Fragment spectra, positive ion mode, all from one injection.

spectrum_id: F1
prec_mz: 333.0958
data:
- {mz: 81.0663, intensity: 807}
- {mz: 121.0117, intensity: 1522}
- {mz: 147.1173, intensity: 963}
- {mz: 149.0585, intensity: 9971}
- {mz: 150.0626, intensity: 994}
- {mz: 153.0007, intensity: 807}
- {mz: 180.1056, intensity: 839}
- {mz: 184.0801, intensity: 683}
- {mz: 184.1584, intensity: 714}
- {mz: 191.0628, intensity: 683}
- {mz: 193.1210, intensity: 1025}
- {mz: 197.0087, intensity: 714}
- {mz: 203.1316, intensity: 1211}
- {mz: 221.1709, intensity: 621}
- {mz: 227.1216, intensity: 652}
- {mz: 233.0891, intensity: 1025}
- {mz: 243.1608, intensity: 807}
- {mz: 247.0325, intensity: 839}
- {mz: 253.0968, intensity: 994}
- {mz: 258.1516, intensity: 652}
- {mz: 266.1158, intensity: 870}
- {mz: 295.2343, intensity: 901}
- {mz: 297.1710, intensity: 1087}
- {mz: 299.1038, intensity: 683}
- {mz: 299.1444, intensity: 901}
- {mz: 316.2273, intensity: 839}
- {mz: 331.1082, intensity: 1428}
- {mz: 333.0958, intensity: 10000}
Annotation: Ion C17H17O7+, likely [M+H]+ of C17H16O7; structure open. This scan alone may not settle the call. Confidence 0.79. RT 3.2 min.
Fragment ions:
- 121.0117 C3H5O5+
- 149.0585 C9H9O2+
- 153.0007 C3H5O7+
- 197.0087 C8H5O6+
- 333.0958 C17H17O7+ (precursor)

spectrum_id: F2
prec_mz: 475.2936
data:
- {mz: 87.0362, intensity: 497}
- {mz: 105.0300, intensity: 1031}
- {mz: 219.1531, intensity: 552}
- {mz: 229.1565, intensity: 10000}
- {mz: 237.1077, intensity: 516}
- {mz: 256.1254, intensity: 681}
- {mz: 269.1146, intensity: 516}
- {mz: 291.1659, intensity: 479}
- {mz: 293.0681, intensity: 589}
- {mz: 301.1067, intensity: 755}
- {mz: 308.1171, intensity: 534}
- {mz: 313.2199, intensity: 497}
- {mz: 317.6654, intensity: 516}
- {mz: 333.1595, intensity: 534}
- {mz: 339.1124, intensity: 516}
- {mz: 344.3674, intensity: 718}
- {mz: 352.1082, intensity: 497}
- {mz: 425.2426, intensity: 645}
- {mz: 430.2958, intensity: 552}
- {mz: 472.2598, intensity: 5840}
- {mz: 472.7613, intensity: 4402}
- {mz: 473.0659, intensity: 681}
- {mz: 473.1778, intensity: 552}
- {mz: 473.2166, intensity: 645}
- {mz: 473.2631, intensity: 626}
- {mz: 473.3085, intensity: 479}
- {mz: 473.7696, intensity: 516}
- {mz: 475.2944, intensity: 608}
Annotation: Ion C25H39N4O5+, likely [M+H]+ of C25H38N4O5; structure open. This scan alone may not settle the call. Confidence 0.82. RT 2.8 min.
Possible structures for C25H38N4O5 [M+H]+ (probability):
- CCC(C)C(NC(=O)C1CCCN1C(=O)C(Cc1ccccc1)NC(=O)C(N)C(C)C)C(=O)O (in silico) 10%
- CC(C)CC(NC(=O)C1CCCN1C(=O)C(Cc1ccccc1)NC(=O)C(N)C(C)C)C(=O)O (in silico) 4%
- not listed 86%
Fragment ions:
- 105.0300 C2H5N2O3+
- 229.1565 C16H21O+
- 256.1254 C11H18N3O4+
- 301.1067 C17H17O5+
- 313.2199 C15H29N4O3+
- 475.2944 C25H39N4O5+ (precursor)

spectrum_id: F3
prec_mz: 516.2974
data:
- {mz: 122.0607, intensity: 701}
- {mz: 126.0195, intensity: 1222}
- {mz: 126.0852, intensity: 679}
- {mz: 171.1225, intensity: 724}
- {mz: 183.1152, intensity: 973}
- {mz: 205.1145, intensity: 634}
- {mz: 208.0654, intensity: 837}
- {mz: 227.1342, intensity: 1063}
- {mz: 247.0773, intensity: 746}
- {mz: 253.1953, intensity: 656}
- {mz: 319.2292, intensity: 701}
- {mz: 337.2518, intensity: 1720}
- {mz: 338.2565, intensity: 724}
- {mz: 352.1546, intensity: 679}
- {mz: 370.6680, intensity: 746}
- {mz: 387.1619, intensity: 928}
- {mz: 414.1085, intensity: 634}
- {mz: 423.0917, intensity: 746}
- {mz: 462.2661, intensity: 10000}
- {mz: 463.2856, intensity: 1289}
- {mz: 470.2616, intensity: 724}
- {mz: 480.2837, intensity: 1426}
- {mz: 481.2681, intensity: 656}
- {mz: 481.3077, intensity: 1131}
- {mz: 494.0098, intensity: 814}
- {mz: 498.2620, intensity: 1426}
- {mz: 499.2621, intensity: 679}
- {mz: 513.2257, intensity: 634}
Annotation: The ion is C26H46NO7S+. Likely class: Steroids and steroid derivatives. Confidence 0.97. RT 3.2 min.
Possible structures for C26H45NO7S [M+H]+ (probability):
- CC(CCC(=O)NCCS(=O)(=O)O)C1CCC2C3CC(O)C4CC(O)CCC4(C)C3CC(O)C12C 5%
- taurohyocholic acid, CC(CCC(=O)NCCS(=O)(=O)O)C1CCC2C3C(O)C(O)C4CC(O)CCC4(C)C3CCC12C 4%
- CC(CCC(=O)NCCS(=O)(=O)O)C1CCC2C3(O)CCC4CC(O)CCC4(C)C3CC(O)C12C 3%
- not listed 88%
Fragment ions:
- 122.0607 C7H8NO+
- 126.0195 C5H4NO3+
- 183.1152 C14H15+
- 247.0773 C14H15O2S+
- 319.2292 C17H35O3S+
- 462.2661 C26H40NO4S+ (3 H2O lost)

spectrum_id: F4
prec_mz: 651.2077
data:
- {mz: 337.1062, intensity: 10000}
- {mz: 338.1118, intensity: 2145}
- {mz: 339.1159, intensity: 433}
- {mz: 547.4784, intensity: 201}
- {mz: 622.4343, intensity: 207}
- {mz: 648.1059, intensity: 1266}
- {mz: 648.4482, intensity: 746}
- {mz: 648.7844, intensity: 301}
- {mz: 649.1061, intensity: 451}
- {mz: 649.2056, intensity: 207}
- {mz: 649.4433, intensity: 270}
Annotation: Candidate ion formulas, none certain: C34H35O13+ 0.16. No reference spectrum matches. RT 7.3 min.

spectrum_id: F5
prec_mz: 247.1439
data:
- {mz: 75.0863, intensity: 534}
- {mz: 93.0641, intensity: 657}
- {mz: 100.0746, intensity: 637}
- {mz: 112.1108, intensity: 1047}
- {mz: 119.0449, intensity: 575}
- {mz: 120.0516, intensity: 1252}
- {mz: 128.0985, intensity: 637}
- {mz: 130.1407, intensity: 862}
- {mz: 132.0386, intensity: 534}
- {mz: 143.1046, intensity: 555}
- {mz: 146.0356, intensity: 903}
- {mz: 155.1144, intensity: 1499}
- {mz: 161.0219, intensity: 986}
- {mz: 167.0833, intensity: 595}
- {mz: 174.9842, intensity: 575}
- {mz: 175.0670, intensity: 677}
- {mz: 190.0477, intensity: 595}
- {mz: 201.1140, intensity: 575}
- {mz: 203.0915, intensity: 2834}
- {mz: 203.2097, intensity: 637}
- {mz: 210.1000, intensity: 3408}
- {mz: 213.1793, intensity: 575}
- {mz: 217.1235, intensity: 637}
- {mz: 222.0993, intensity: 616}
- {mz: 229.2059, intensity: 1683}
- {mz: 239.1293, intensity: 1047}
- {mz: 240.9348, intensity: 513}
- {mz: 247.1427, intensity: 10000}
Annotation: Low-mass fragments fit 112.1108 C7H14N+. No confident formula. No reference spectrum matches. RT 2.5 min.

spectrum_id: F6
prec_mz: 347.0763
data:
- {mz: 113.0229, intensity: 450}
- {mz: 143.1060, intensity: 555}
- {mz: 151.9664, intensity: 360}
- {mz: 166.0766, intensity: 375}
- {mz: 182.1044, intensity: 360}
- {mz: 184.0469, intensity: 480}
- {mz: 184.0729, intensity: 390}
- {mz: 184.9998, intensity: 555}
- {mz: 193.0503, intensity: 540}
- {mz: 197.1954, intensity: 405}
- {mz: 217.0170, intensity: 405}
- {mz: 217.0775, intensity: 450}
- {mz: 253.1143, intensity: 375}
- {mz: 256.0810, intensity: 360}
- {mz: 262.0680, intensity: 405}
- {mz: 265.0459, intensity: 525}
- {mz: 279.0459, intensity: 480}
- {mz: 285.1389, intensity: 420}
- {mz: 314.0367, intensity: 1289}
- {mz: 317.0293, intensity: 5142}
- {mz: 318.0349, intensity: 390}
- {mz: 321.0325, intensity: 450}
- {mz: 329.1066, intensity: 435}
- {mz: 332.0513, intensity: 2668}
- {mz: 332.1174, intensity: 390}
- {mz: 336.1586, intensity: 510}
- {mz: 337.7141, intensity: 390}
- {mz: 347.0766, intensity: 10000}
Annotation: Ion C17H15O8+, likely [M+H]+ of C17H14O8; structure open. Confidence 0.82. RT 2.6 min.
Possible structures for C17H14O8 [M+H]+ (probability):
- COc1c(O)c(OC)c2oc(-c3ccc(O)c(O)c3)cc(=O)c2c1O 22%
- Leucanthogenin, COc1c(OC)c(O)c2c(=O)cc(-c3ccc(O)c(O)c3)oc2c1O 5%
- not listed 73%
Fragment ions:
- 113.0229 C5H5O3+
- 193.0503 C10H9O4+
- 265.0459 C16H9O4+ (CH6O4 lost)
- 279.0459 C13H11O7+ (C4H4O lost)
- 317.0293 C15H9O8+ (C2H6 lost)
- 347.0766 C17H15O8+ (precursor)

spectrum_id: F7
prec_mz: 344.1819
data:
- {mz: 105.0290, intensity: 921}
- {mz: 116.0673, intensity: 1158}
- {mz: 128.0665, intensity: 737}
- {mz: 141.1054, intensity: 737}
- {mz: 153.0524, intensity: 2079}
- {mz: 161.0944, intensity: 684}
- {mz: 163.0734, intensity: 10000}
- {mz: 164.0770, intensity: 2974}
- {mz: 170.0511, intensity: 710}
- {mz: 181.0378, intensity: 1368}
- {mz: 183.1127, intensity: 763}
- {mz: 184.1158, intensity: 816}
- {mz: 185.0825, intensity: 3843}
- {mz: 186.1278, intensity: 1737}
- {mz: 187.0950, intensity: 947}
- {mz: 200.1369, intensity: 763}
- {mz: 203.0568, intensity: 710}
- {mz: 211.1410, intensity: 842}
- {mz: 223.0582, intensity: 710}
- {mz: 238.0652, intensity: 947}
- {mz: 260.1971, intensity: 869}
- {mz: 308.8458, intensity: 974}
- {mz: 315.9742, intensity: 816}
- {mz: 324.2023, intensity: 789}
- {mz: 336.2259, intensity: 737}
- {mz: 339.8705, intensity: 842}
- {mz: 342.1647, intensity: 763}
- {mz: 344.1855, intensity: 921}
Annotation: Candidate ion formulas, none certain: C15H26N3O6+ 0.09. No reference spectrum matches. RT 2.2 min.

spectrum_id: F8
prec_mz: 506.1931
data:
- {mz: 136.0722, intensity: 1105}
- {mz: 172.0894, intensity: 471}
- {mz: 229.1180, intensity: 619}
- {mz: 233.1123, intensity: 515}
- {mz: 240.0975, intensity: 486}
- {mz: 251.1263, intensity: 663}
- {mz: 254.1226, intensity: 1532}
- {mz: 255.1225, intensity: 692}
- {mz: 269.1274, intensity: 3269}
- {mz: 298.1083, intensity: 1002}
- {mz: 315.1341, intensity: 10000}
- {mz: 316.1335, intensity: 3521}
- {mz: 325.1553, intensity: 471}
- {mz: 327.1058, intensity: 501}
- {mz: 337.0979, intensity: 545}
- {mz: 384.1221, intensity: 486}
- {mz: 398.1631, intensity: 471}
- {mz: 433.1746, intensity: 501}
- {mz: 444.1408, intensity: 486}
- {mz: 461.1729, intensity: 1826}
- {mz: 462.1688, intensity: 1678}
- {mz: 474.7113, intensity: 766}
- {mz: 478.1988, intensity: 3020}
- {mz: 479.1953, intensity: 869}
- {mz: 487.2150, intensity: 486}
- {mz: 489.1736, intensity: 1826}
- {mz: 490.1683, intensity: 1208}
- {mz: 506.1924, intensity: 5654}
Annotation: Mass differences fit CO to 478.1988, CH3NO to 461.1729. No confident formula. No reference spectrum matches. RT 2.4 min.

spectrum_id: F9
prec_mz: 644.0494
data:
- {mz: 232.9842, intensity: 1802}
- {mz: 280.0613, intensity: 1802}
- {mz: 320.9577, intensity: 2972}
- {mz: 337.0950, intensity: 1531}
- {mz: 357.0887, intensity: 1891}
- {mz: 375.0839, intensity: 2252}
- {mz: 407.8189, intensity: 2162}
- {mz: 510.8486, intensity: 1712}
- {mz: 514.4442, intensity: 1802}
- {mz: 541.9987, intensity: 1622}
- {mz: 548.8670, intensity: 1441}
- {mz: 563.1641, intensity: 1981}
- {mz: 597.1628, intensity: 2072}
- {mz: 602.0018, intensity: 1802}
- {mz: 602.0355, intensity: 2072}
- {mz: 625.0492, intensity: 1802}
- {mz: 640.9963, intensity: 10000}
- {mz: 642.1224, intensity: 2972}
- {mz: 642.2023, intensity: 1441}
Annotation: Mass differences fit C2H2O to 602.0355, C3H6 to 602.0018. No confident formula. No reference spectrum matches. RT 1.1 min.

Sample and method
Source: Homo sapiens
Mass spectrometer: maXis
Study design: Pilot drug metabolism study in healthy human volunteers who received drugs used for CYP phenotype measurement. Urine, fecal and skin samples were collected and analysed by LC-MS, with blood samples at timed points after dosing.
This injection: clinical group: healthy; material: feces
Study: DrugMetabolism
Keywords: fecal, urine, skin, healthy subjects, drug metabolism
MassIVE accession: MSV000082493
